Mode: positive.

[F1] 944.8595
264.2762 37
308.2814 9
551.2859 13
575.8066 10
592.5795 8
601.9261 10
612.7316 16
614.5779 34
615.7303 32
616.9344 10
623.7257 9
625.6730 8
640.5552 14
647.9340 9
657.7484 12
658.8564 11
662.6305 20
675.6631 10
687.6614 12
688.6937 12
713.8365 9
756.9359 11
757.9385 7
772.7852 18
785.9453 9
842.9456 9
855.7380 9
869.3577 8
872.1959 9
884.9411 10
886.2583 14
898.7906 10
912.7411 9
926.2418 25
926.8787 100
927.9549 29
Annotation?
Tentative composition C60H114NO6+. RT 27.7 min.

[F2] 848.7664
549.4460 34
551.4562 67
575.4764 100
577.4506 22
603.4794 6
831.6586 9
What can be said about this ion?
Tentative composition C53H102NO6+. This scan alone may not settle the call. Much of the strong signal is not assigned to this ion. RT 27.7 min.

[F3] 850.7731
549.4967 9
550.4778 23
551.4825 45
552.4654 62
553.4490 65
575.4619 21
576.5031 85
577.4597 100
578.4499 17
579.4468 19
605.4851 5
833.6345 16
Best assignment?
Tentative composition C53H102NO6+. What was isolated is the M+2 isotope of that ion. RT 27.7 min.

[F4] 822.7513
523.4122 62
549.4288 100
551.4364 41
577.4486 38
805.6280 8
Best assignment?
Tentative composition C51H100NO6+. This scan alone may not settle the call. Much of the strong signal is not assigned to this ion. RT 27.7 min.

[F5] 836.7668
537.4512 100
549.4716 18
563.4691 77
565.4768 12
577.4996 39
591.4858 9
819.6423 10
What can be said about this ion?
Tentative composition C52H102NO6+. RT 27.7 min.

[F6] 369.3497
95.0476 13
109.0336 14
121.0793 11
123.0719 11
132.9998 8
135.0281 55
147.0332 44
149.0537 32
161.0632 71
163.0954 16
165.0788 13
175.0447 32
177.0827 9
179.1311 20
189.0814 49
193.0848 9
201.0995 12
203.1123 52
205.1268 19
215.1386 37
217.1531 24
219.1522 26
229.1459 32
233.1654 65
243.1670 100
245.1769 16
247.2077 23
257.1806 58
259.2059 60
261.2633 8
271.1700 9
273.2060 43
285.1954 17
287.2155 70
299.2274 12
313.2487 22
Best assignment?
The ion is C27H45+. This scan alone may not settle the call. Much of the strong signal is not assigned to this ion. RT 27.8 min.

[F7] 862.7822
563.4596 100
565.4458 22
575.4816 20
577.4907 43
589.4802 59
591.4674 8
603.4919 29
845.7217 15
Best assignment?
The ion is C54H104NO6+. This scan alone may not settle the call. Much of the strong signal is not assigned to this ion. RT 27.8 min.

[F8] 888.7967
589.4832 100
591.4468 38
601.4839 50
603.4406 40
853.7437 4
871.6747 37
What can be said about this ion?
Tentative composition C56H106NO6+. This scan alone may not settle the call. RT 27.8 min.

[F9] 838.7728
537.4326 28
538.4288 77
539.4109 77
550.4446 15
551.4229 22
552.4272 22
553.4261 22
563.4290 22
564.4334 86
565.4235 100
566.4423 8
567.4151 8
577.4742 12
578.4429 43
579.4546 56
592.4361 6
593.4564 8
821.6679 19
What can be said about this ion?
Tentative composition C52H102NO6+. What was isolated is the M+2 isotope of that ion. RT 27.8 min.

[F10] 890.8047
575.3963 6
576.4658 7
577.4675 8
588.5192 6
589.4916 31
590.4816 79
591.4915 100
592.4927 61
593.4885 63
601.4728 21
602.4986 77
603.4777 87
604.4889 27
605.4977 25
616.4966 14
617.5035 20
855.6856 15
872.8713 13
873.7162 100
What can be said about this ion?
The ion is C56H106NO6+. What was isolated is the M+2 isotope of that ion. RT 27.9 min.

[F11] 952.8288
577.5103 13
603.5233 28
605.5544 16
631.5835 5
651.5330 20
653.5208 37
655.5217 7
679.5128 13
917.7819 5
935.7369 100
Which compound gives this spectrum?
The ion is C61H110NO6+. Much of the strong signal is not assigned to this ion. RT 27.9 min.

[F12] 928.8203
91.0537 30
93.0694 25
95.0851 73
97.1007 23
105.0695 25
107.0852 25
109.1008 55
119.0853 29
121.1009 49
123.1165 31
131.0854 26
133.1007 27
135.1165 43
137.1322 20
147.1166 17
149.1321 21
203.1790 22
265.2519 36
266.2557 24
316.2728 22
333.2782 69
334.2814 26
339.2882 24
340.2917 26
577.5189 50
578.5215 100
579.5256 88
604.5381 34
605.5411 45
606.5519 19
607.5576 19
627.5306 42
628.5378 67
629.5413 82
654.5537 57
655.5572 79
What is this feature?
The ion is C59H108NO6+. What was isolated is the M+2 isotope of that ion. RT 27.9 min.

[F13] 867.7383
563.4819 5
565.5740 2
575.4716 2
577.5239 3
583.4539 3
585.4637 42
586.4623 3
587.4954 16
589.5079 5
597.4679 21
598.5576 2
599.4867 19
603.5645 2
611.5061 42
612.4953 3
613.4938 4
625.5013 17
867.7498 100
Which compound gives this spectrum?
The ion is C54H100NaO6+. This scan alone may not settle the call. RT 27.9 min.

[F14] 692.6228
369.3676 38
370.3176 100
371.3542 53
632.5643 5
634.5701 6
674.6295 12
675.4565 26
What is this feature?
Tentative composition C47H80NO2+. What was isolated is the M+2 isotope of that ion. RT 28.0 min.

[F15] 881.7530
577.4940 15 C38H66NaO2+
579.4968 7
580.5138 11
581.5314 9
597.4915 5
599.4633 100 C36H64NaO5+
600.4724 4
603.5038 10
606.5182 5
607.5070 5 C39H68NaO3+
625.4598 77
Identity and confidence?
C55H102NaO6+; most likely C55H102O6 as [M+Na]+. No structure assigned. Class: Glycerolipids. This scan alone may not settle the call. RT 28.1 min.

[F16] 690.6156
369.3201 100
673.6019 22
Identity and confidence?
Tentative composition C47H80NO2+. This scan alone may not settle the call. Much of the strong signal is not assigned to this ion. RT 28.1 min.

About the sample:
Sample origin: Homo sapiens
Acquired on: LTQ Velos ETD
Sample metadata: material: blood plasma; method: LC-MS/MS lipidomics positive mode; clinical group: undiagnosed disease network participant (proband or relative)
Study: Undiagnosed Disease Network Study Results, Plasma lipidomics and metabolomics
